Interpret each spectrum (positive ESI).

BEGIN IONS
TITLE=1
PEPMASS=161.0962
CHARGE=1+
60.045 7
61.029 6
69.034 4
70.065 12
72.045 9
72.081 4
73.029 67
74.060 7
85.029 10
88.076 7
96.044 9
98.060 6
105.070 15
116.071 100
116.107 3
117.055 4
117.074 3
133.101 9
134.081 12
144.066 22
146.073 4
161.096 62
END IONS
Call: By mass alone: 133.101 C10H13+, 105.070 C8H9+. No formula scored well. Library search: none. It comes off at 320 s.

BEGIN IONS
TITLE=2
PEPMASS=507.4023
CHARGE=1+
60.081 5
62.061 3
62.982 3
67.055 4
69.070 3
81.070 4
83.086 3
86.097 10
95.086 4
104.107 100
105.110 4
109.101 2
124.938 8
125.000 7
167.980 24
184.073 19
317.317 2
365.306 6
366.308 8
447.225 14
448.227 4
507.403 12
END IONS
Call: By mass alone: 104.107 C5H14NO+, 86.097 C5H12N+. Commonly read as 104.107 (choline), though other structures fit. No formula scored well. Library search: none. It comes off at 317 s.

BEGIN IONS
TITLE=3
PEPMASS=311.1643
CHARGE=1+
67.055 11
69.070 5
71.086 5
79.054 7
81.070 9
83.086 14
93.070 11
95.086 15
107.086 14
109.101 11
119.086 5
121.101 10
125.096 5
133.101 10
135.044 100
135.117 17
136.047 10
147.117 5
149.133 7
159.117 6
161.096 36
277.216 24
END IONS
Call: [M+H]+ of C20H22O3, probably Avobenzone, COc1ccc(C(=O)CC(=O)c2ccc(C(C)(C)C)cc2)cc1. It comes off at 321 s.
Peak assignments: 161.096 = C11H13O+ (*C(=O)c1ccc(C(C)(C)C)cc1); 159.117 = C12H15+; 149.133 = C11H17+; 147.117 = C11H15+; 135.117 = C10H15+ (*c1ccc(C(C)(C)C)cc1); 135.044 = C8H7O2+ methylenedioxybenzyl or methoxybenzoyl; 133.101 = C10H13+ (*c1ccc(C(C)(C)C)cc1); 125.096 = C8H13O+; 121.101 = C9H13+; 119.086 = C9H11+; 109.101 = C8H13+; 107.086 = C8H11+; 95.086 = C7H11+; 93.070 = C7H9+; 83.086 = C6H11+; 81.070 = C6H9+; 79.054 = C6H7+; 71.086 = C5H11+; 69.070 = C5H9+; 67.055 = C5H7+
Possible structures for C20H22O3 [M+H]+ (probability): Avobenzone, COc1ccc(C(=O)CC(=O)c2ccc(C(C)(C)C)cc2)cc1 (88%); something else (12%)

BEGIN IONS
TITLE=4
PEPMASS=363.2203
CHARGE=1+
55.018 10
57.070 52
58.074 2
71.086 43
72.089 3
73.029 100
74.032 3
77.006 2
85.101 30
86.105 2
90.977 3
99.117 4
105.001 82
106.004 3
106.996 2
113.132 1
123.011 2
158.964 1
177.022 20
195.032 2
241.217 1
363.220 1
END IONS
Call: Ion formula probably C18H35O5S+. It comes off at 324 s.
Peak assignments: 363.220 = precursor; 177.022 = C6H9O4S+; 105.001 = C3H5O2S+; 85.101 = C6H13+; 73.029 = C3H5O2+; 71.086 = C5H11+; 57.070 = C4H9+; 55.018 = C3H3O+
Possible structures for C18H34O5S [M+H]+ (probability): CCCCCCCCCCCCOC(=O)CCS(=O)CCC(=O)O (in silico) (17%); something else (83%)

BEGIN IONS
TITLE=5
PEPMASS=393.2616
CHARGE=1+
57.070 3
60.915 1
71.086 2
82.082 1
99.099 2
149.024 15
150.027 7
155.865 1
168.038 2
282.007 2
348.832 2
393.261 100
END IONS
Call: The ion is C21H38NaO5+. This ion alone may not settle the call. It comes off at 317 s.

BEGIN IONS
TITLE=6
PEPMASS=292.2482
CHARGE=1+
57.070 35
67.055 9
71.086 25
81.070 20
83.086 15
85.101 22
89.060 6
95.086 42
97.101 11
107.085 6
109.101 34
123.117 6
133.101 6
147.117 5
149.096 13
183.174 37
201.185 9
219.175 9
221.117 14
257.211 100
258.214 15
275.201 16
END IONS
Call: Likely the lipid MG 12:0 (C15H30O4, [M+NH4]+). It comes off at 309 s.
Peak assignments: 257.211 = C15H29O3+ loss of H2O + NH3; 201.185 = C12H25O2+ loss of C3H9NO2; 183.174 = C12H23O+; 149.096 = C10H13O+; 147.117 = C11H15+; 133.101 = C10H13+; 123.117 = C9H15+; 109.101 = C8H13+; 107.085 = C8H11+; 97.101 = C7H13+; 95.086 = C7H11+; 85.101 = C6H13+; 83.086 = C6H11+; 81.070 = C6H9+; 71.086 = C5H11+; 67.055 = C5H7+; 57.070 = C4H9+

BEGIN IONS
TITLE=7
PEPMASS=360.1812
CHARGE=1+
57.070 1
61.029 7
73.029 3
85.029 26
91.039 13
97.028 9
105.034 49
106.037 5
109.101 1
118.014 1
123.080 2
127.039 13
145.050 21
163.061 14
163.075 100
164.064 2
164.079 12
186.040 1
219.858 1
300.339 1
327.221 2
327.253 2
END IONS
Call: [M+NH4]+ of C20H22O5; a weak lead is Di(propylene glycol) dibenzoate, CC(COCC(C)OC(=O)c1ccccc1)OC(=O)c1ccccc1 or something close to it. It comes off at 325 s.
Peak assignments: 163.075 = C10H11O2+; 163.061 = C6H11O5+; 145.050 = C6H9O4+; 127.039 = C6H7O3+; 105.034 = C7H5O+; 97.028 = C5H5O2+; 91.039 = C3H7O3+; 85.029 = C4H5O2+; 61.029 = C2H5O2+
Possible structures for C20H22O5 [M+NH4]+ (probability): Di(propylene glycol) dibenzoate, CC(COCC(C)OC(=O)c1ccccc1)OC(=O)c1ccccc1 (32%); 2-(2-benzoyloxypropoxy)propyl benzoate, CC(COC(=O)c1ccccc1)OCC(C)OC(=O)c1ccccc1 (17%); 2-(1-benzoyloxypropan-2-yloxy)propyl benzoate, CC(COC(=O)c1ccccc1)OC(C)COC(=O)c1ccccc1 (9%); 3-(3-benzoyloxypropoxy)propyl benzoate, O=C(OCCCOCCCOC(=O)c1ccccc1)c1ccccc1 (5%); something else (37%)

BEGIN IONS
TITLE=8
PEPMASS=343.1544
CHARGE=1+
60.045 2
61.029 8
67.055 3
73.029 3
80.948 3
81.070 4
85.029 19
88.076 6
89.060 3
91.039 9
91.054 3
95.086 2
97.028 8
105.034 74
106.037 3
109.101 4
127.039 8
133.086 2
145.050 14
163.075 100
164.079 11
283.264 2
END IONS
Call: [M+H]+ of C20H22O5; probably Di(propylene glycol) dibenzoate, CC(COCC(C)OC(=O)c1ccccc1)OC(=O)c1ccccc1 or a near isomer. It comes off at 325 s.
Peak assignments: 163.075 = C10H11O2+; 145.050 = C6H9O4+; 127.039 = C6H7O3+; 105.034 = C7H5O+; 97.028 = C5H5O2+; 91.039 = C3H7O3+; 85.029 = C4H5O2+; 61.029 = C2H5O2+
Possible structures for C20H22O5 [M+H]+ (probability): Di(propylene glycol) dibenzoate, CC(COCC(C)OC(=O)c1ccccc1)OC(=O)c1ccccc1 (43%); 2-(2-benzoyloxypropoxy)propyl benzoate, CC(COC(=O)c1ccccc1)OCC(C)OC(=O)c1ccccc1 (18%); 2-(1-benzoyloxypropan-2-yloxy)propyl benzoate, CC(COC(=O)c1ccccc1)OC(C)COC(=O)c1ccccc1 (6%); 3-(3-benzoyloxypropoxy)propyl benzoate, O=C(OCCCOCCCOC(=O)c1ccccc1)c1ccccc1 (5%); something else (28%)

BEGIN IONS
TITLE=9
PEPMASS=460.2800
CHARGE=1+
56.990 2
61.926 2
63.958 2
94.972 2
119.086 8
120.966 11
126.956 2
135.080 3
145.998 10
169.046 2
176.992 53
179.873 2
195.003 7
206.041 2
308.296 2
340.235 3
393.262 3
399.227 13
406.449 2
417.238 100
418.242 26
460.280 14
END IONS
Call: A weak lead: LPE O-16:1, C21H44NO6P, [M+Na]+. It comes off at 310 s.
Peak assignments: 460.280 = precursor; 417.238 = C19H39NaO6P+ loss of C2H5N; 399.227 = C19H37NaO5P+ loss of C2H7NO; 195.003 = C3H9NaO6P+; 176.992 = C3H7NaO5P+; 145.998 = C2H6NNaO3P+; 119.086 = C9H11+

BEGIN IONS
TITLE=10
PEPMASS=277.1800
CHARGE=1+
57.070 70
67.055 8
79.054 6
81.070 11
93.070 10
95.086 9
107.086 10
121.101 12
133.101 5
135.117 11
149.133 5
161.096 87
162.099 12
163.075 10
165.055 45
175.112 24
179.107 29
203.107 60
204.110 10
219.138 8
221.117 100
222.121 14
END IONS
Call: C17H25O3+; most likely C17H24O3 as [M+H]+. No structure assigned. It comes off at 318 s.
Peak assignments: 221.117 = C13H17O3+ loss of C4H8; 219.138 = C14H19O2+ loss of C3H6O; 203.107 = C13H15O2+ loss of C4H10O; 179.107 = C11H15O2+ loss of C6H10O; 175.112 = C12H15O+; 165.055 = C9H9O3+; 163.075 = C10H11O2+; 161.096 = C11H13O+; 149.133 = C11H17+; 135.117 = C10H15+; 133.101 = C10H13+; 121.101 = C9H13+; 107.086 = C8H11+; 95.086 = C7H11+; 93.070 = C7H9+; 81.070 = C6H9+; 79.054 = C6H7+; 67.055 = C5H7+; 57.070 = C4H9+

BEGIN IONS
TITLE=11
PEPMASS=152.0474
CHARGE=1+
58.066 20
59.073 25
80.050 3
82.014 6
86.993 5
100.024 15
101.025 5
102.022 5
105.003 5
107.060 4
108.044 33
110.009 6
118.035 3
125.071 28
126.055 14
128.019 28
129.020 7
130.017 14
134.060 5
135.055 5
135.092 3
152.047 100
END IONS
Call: Ion formula probably C6H11KNO+. This ion alone may not settle the call. It comes off at 320 s.

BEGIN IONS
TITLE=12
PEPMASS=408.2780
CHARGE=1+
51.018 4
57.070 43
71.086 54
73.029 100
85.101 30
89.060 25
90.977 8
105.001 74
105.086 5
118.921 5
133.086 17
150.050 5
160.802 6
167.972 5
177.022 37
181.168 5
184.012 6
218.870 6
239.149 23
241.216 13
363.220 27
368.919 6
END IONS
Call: Ion formula probably C20H42NO5S+. It comes off at 324 s.
Peak assignments: 363.220 = C18H35O5S+ loss of C2H7N; 241.216 = C15H29O2+; 177.022 = C6H9O4S+; 105.001 = C3H5O2S+; 85.101 = C6H13+; 73.029 = C3H5O2+; 71.086 = C5H11+; 57.070 = C4H9+

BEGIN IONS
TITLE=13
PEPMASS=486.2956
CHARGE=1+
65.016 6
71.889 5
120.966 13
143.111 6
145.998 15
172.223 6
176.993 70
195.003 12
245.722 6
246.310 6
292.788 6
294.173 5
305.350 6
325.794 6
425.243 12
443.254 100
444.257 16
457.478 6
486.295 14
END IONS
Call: Likely the lipid LPE O-18:2 (C23H46NO6P, [M+Na]+). It comes off at 318 s.
Peak assignments: 486.295 = precursor; 443.254 = C21H41NaO6P+ loss of C2H5N; 425.243 = C21H39NaO5P+ loss of C2H7NO; 195.003 = C3H9NaO6P+; 176.993 = C3H7NaO5P+; 145.998 = C2H6NNaO3P+

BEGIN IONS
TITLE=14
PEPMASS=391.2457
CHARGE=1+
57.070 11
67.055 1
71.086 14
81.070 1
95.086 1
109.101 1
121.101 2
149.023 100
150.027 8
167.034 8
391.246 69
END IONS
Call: Ion formula probably C21H36NaO5+. It comes off at 318 s.
Peak assignments: 391.246 = precursor; 167.034 = C8H7O4+; 149.023 = C8H5O3+; 71.086 = C5H11+; 57.070 = C4H9+

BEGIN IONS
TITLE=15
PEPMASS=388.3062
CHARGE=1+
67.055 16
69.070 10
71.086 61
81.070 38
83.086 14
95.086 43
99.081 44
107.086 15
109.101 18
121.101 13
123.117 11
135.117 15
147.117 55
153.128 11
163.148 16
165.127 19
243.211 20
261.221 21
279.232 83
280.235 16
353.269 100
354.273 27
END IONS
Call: C21H42NO5+; most likely C21H38O5 as [M+NH4]+. No structure assigned. It comes off at 310 s.
Peak assignments: 353.269 = C21H37O4+ loss of H2O + NH3; 279.232 = C18H31O2+; 261.221 = C18H29O+; 243.211 = C18H27+; 165.127 = C11H17O+; 163.148 = C12H19+; 153.128 = C10H17O+; 147.117 = C11H15+; 135.117 = C10H15+; 123.117 = C9H15+; 121.101 = C9H13+; 109.101 = C8H13+; 107.086 = C8H11+; 99.081 = C6H11O+; 95.086 = C7H11+; 83.086 = C6H11+; 81.070 = C6H9+; 71.086 = C5H11+; 69.070 = C5H9+; 67.055 = C5H7+

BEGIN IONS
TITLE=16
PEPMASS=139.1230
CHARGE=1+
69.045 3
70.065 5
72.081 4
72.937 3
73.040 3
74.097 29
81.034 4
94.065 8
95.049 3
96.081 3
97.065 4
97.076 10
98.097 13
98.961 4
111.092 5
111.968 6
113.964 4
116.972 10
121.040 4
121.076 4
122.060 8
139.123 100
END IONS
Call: Ion formula probably C8H15N2+. It comes off at 312 s.
Peak assignments: 139.123 = precursor; 111.092 = C6H11N2+ loss of C2H4; 98.097 = C6H12N+ loss of C2H3N; 97.076 = C5H9N2+ loss of C3H6; 96.081 = C6H10N+ loss of C2H5N; 94.065 = C6H8N+ loss of C2H7N; 74.097 = C4H12N+ loss of C4H3N; 72.081 = C4H10N+ loss of C4H5N; 70.065 = C4H8N+ loss of C4H7N; 69.045 = C3H5N2+ loss of C5H10

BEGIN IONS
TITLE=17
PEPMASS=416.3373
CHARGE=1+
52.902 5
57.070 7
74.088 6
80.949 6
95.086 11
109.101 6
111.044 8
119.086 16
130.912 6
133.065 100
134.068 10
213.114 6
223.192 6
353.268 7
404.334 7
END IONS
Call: Ion formula probably C23H46NO5+. This spectrum alone may not be enough to confirm it. It comes off at 315 s.
Peak assignments: 353.268 = C21H37O4+ loss of C2H9NO; 133.065 = C9H9O+; 119.086 = C9H11+; 111.044 = C6H7O2+; 109.101 = C8H13+; 95.086 = C7H11+; 57.070 = C4H9+

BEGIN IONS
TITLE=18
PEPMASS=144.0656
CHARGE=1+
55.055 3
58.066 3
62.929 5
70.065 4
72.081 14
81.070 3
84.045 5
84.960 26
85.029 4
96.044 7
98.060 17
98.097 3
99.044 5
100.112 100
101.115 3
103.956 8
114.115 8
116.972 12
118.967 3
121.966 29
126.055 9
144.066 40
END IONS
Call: The ion is C6H10NO3+. This ion alone may not settle the call. Much of the strong signal is not assigned to this ion. It comes off at 322 s.

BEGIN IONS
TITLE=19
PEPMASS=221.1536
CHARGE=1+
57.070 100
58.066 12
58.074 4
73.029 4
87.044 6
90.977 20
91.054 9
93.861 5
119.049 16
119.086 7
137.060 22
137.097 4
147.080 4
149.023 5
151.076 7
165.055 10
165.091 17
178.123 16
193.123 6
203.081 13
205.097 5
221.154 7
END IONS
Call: [M+H]+ of C14H20O2, probably 2,6-Di-tert-butyl-1,4-benzoquinone, CC(C)(C)C1=CC(=O)C=C(C(C)(C)C)C1=O. It comes off at 307 s.
Peak assignments: 221.154 = precursor; 193.123 = C12H17O2+ loss of C2H4; 165.091 = C10H13O2+ (*C1=CC(=O)C=C(C(C)(C)C)C1=O); 151.076 = C9H11O2+ loss of C5H10; 147.080 = C10H11O+ loss of C4H10O; 137.097 = C9H13O+ loss of C5H8O; 137.060 = C8H9O2+ loss of C6H12; 119.086 = C9H11+; 119.049 = C8H7O+; 91.054 = C7H7+; 87.044 = C4H7O2+; 57.070 = C4H9+ (*C(C)(C)C)
Possible structures for C14H20O2 [M+H]+ (probability): 2,6-Di-tert-butyl-1,4-benzoquinone, CC(C)(C)C1=CC(=O)C=C(C(C)(C)C)C1=O (81%); CC(C)(C)C1=CC(=O)C(C(C)(C)C)=CC1=O (7%); something else (12%)

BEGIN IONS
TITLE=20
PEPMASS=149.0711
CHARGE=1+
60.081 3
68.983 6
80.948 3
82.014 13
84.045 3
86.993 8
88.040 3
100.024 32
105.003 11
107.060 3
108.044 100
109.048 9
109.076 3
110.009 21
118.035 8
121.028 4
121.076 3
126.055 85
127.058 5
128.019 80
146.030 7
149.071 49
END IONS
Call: Ion formula probably C8H9N2O+. Much of the strong signal is not assigned to this ion. It comes off at 316 s.

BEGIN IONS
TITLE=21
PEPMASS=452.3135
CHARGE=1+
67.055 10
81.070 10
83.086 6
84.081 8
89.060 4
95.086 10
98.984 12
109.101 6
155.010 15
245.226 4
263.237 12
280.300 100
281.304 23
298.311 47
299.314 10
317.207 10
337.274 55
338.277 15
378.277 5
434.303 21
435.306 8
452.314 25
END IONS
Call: Likely the lipid LPE O-17:1 (C22H46NO6P, [M+H]+). It comes off at 321 s.
Peak assignments: 452.314 = precursor; 434.303 = C22H45NO5P+ loss of H2O; 378.277 = C19H41NO4P+ loss of C3H6O2; 337.274 = C21H37O3+; 298.311 = C19H40NO+; 280.300 = C19H38N+; 245.226 = C18H29+; 155.010 = C3H8O5P+; 109.101 = C8H13+; 98.984 = H4O4P+; 95.086 = C7H11+; 84.081 = C5H10N+; 83.086 = C6H11+; 81.070 = C6H9+; 67.055 = C5H7+

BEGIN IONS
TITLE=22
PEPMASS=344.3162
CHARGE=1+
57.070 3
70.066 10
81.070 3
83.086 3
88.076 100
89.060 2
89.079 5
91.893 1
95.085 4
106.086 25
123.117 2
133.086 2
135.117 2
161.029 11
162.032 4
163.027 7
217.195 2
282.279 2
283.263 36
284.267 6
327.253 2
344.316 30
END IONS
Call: [M+H]+ of C20H41NO3; a weak lead is N,N-bis(2-hydroxyethyl)hexadecanamide, CCCCCCCCCCCCCCCC(=O)N(CCO)CCO or something close to it. Class: Fatty Acyls. It comes off at 308 s.
Peak assignments: 344.316 = precursor; 283.263 = C18H35O2+ loss of C2H7NO; 106.086 = C4H12NO2+; 88.076 = C4H10NO+; 70.066 = C4H8N+
Possible structures for C20H41NO3 [M+H]+ (probability): N,N-bis(2-hydroxyethyl)hexadecanamide, CCCCCCCCCCCCCCCC(=O)N(CCO)CCO (64%); 2-(2-hydroxyethylamino)ethyl hexadecanoate, CCCCCCCCCCCCCCCC(=O)OCCNCCO (in silico) (4%); something else (32%)

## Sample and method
Sample origin: Homo sapiens
Mass spectrometer: Q Exactive
Sample metadata: material: human milk
